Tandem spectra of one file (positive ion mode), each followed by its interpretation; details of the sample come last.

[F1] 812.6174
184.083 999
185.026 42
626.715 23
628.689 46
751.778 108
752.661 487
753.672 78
Ion formula probably C46H87NO8P+. This scan alone may not settle the call. Retention 1253 s.

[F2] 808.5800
90.013 21
146.982 547 C2H5NaO4P+
149.945 21
184.075 34
210.813 20
213.232 25
263.240 21
329.993 22
510.592 21
547.451 23
603.538 288 C39H71O4+
625.518 999
640.213 22
696.772 20
749.511 589 C41H75NaO8P+
808.587 392 C44H84NNaO8P+ precursor
Ion formula probably C44H84NNaO8P+. Likely class: Glycerophospholipids. Retention 1255 s.

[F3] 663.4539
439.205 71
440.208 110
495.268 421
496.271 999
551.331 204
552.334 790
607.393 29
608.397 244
[M+H]+ of C42H63O4P, probably Tris(2,4-di-tert-butylphenyl)phosphate, CC(C)(C)c1ccc(OP(=O)(Oc2ccc(C(C)(C)C)cc2C(C)(C)C)Oc2ccc(C(C)(C)C)cc2C(C)(C)C)c(C(C)(C)C)c1. Retention 1264 s.

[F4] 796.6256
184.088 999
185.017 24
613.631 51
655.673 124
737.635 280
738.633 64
Ion formula probably C46H87NO7P+. This scan alone may not settle the call. Retention 1269 s.

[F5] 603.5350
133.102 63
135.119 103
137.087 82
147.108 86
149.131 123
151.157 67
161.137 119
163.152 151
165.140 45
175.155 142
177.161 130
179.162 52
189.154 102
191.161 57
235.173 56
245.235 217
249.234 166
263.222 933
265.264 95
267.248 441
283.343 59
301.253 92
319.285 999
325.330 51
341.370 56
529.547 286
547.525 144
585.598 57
Ion formula probably C39H71O4+. Retention 1271 s.

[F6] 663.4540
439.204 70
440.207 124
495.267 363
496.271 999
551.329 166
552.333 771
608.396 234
[M+H]+ of C42H63O4P, probably Tris(2,4-di-tert-butylphenyl)phosphate, CC(C)(C)c1ccc(OP(=O)(Oc2ccc(C(C)(C)C)cc2C(C)(C)C)Oc2ccc(C(C)(C)C)cc2C(C)(C)C)c(C(C)(C)C)c1. Retention 1273 s.

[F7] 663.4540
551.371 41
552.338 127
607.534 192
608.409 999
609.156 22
Ion formula C42H64O4P+; adduct and structure open. This scan alone may not settle the call. Retention 1273 s.

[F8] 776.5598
184.103 32
294.328 24
385.286 336 C22H42O3P+
392.285 999
392.938 28
635.602 35
651.596 62
652.589 40
732.583 20
758.615 163
Ion formula probably C45H79NO7P+. Retention 1285 s.

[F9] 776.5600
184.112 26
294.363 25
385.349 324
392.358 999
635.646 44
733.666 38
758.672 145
Likely the lipid PE O-40:7 (C45H78NO7P, [M+H]+). This scan alone may not settle the call. Retention 1294 s.

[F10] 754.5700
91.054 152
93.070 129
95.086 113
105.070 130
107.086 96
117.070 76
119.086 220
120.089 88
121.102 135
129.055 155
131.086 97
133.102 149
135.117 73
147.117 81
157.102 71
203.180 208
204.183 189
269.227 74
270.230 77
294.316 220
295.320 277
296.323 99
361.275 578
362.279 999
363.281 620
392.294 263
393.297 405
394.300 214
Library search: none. No formula scored well. Fragments with one fitting formula: 157.102 C12H13+, 147.117 C11H15+, 135.117 C10H15+, 133.102 C10H13+, 131.086 C10H11+, 129.055 C6H9O3+, 121.102 C9H13+, 119.086 C9H11+, 117.070 C9H9+, 107.086 C8H11+, 105.070 C8H9+, 95.086 C7H11+, 93.070 C7H9+, 91.054 C7H7+. Retention 1309 s.

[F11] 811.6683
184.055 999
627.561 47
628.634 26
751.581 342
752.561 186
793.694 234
Ion formula probably C47H92N2O6P+. This scan alone may not settle the call. Some main peaks are unassigned, so the spectrum may be mixed. Retention 1325 s.

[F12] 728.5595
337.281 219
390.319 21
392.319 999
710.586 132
Likely the lipid PE 36:1 (C41H80NO8P, [M+H-H2O]+). This scan alone may not settle the call. Retention 1330 s.

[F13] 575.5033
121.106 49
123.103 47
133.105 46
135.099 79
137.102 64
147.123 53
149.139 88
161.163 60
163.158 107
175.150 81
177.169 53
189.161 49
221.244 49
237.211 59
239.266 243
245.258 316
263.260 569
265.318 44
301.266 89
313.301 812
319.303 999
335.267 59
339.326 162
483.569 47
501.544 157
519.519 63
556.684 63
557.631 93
Ion formula probably C37H67O4+. This scan alone may not settle the call. Some main peaks are unassigned, so the spectrum may be mixed. Retention 1341 s.

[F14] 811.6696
184.097 999 C9H14NO3+
751.657 125
752.674 51
793.765 220
Likely the lipid SM 42:3;O2 (C47H91N2O6P, [M+H]+). This scan alone may not settle the call. Retention 1343 s.

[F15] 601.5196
93.070 107 C7H9+
95.086 465 C7H11+
97.101 145 C7H13+
107.086 111 C8H11+
109.101 319 C8H13+
111.117 69 C8H15+
119.086 45 C9H11+
121.102 251 C9H13+
123.117 200 C9H15+
133.102 74 C10H13+
135.117 239 C10H15+
137.133 106 C10H17+
147.117 72 C11H15+
149.133 149 C11H17+
151.149 67 C11H19+
161.133 72 C12H17+
163.149 87 C12H19+
165.164 44 C12H21+
175.149 64 C13H19+
245.227 78 C18H29+
247.243 73 C18H31+
263.238 213 C18H31O+
265.254 126 C18H33O+
527.484 123 C36H63O2+
528.488 39
545.495 180 C36H65O3+
546.498 56
601.521 999 C39H69O4+ precursor
Ion formula probably C39H69O4+. Retention 1346 s.

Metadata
Organism or sample type: Homo sapiens
MS platform: LTQ Velos ETD
Preparation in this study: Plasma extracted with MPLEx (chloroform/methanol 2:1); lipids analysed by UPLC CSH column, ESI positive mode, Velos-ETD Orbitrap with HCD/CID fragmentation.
Material: blood plasma
Method: LC-MS/MS lipidomics, positive mode
Project: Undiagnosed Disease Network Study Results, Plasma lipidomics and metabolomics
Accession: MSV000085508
